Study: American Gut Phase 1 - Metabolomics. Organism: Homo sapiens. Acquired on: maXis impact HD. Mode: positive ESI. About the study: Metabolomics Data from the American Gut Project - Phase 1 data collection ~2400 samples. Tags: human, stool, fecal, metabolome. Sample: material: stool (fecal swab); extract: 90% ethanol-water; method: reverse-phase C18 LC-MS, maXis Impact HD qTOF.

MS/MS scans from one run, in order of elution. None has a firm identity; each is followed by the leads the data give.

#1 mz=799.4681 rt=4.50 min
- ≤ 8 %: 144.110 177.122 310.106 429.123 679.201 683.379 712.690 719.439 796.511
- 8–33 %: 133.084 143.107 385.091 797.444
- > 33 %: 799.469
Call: By mass alone: 143.107 C8H15O2+.

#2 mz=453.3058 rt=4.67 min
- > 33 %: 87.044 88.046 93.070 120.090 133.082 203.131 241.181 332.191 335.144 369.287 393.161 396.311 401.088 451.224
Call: By mass alone: 93.070 C7H9+, 87.044 C4H7O2+.

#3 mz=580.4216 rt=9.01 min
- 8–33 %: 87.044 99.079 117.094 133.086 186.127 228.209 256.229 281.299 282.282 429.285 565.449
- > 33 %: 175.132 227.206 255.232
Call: By mass alone: 87.044 C4H7O2+.

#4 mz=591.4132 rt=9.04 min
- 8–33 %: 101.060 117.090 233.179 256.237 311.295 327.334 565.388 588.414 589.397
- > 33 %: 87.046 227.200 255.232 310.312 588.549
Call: By mass alone: 101.060 C5H9O2+.
